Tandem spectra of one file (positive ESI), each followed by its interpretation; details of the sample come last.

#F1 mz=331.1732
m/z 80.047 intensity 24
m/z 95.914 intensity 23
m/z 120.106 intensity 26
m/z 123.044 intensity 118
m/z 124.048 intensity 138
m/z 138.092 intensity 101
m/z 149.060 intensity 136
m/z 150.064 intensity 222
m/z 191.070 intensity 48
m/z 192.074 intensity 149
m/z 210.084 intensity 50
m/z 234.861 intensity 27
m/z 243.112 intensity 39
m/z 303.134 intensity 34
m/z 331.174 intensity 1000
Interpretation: Tentative composition C14H28NaO7+. Another ion of the same compound would help confirm this. Observed at 135 s.

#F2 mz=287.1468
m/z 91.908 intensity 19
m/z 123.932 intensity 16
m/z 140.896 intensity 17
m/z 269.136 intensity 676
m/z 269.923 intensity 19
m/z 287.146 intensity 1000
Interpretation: Tentative composition C12H24NaO6+. Estimated probability 0.89. Observed at 166 s.

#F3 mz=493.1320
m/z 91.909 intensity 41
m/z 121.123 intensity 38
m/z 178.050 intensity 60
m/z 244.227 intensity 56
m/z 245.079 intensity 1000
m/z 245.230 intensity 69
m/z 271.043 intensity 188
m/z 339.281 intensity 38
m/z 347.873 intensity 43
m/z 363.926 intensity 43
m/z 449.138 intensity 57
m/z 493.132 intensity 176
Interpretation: C21H26NaO12+; most likely C21H26O12 as [M+Na]+. No structure assigned. Another ion of the same compound would help confirm this. Estimated probability 0.86. Observed at 207 s.

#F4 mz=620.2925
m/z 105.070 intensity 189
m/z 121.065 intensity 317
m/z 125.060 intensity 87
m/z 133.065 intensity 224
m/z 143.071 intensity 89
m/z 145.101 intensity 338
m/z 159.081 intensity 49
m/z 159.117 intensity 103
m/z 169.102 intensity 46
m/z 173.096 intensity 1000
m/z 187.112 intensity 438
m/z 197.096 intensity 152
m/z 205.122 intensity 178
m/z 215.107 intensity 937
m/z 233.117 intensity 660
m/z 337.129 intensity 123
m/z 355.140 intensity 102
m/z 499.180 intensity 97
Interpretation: Tentative formulas, best first: C28H46NO14+ (score 0.85, explains 97%). If right, neutral C28H42O14, [M+NH4]+. Small ions: 145.101 C11H13+, 121.065 C8H9O+, 105.070 C8H9+. Observed at 209 s.

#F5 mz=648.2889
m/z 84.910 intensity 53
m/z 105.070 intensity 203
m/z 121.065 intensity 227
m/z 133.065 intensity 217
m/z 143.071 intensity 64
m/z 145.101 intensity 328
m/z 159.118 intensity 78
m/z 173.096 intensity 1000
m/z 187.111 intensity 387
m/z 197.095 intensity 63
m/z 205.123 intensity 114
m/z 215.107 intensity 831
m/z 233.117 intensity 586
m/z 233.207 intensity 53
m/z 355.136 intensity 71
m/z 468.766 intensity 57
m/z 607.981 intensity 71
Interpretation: Small ions: 145.101 C11H13+, 121.065 C8H9O+, 105.070 C8H9+. Observed at 209 s.

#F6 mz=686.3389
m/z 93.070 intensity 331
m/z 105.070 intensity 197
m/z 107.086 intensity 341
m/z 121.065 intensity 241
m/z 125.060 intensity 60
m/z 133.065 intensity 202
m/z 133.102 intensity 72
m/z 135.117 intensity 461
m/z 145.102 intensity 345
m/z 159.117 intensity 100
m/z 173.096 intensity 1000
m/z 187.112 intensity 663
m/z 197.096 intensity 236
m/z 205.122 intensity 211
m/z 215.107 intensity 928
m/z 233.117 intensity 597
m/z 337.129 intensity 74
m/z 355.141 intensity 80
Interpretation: Tentative formulas, best first: C33H52NO14+ (score 0.65, explains 98%). If right, neutral C33H48O14, [M+NH4]+. Small ions: 145.102 C11H13+, 135.117 C10H15+, 107.086 C8H11+. Observed at 225 s.

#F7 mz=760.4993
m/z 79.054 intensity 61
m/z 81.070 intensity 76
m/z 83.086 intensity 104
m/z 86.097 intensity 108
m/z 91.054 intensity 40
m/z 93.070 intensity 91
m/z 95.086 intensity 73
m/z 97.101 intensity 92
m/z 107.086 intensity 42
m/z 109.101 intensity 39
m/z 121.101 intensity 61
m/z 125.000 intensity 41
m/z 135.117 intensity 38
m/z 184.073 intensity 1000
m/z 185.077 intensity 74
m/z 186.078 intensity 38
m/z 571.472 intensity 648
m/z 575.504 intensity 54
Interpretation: Small ions: 97.101 C7H13+, 86.097 C5H12N+, 83.086 C6H11+. Observed at 314 s.

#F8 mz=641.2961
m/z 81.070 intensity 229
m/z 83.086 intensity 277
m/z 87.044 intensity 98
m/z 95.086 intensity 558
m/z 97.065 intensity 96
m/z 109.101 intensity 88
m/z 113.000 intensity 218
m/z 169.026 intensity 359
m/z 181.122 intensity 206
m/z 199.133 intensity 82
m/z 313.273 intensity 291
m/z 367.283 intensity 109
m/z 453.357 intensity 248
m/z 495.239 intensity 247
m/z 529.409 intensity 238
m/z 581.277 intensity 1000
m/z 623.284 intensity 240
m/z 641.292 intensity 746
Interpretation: Tentative formulas, best first: C30H50NaO11S+ (score 0.39, explains 89%); C33H46NaO11+ (score 0.32, explains 89%). Losses from the precursor: H2O to 623.284, C6H10O4 to 495.239. Small ions: 95.086 C7H11+, 83.086 C6H11+, 81.070 C6H9+. Observed at 328 s.

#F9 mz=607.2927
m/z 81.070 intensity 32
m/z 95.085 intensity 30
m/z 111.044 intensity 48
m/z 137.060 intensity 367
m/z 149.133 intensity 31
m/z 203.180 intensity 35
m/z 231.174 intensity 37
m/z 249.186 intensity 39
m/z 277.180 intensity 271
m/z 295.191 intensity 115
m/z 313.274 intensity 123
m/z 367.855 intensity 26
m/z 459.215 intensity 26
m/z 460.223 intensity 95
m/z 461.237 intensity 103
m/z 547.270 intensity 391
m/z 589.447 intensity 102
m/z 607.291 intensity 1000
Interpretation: Tentative composition C36H39N4O5+. Estimated probability 0.50. Observed at 374 s.
Structure candidates for C36H38N4O5 [M+H]+, most likely first: C=CC1=C(C)c2cc3nc(c4c5[nH]c(cc6[nH]c(cc1n2)c(C)c6CC)c(C)c5C(=O)OC(=O)C4)C(CCCOC(C)=O)C3C, p=0.11 | CCC1=C(C)C2=NC1=CC1=NC3=C(CC(=O)C3=C1C)C1=NC(=CC3=NC(=C2)C(C(C)OC(C)=O)=C3C)C(C)C1CCC(=O)OC (in silico), p=0.05 | C=Cc1c(C)c2cc3nc(c4c5[nH]c(cc6nc(cc1[nH]2)C(C)=C6CC)c(C)c5=C(O)C4C(=O)OC)C(CCC(=O)OC)C=3C, p=0.05 | something else, p=0.79

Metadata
Organism or sample type: Cucumis melo (melon)
Mass spectrometer: Q Exactive
This injection: material: leaves; treatment: co-inoculation Pseudomonas chlororaphis 1606 + Bacillus subtilis 3610; time: 5 days
Study: bacterized leaves
Tags: Leaves changes after bacterization
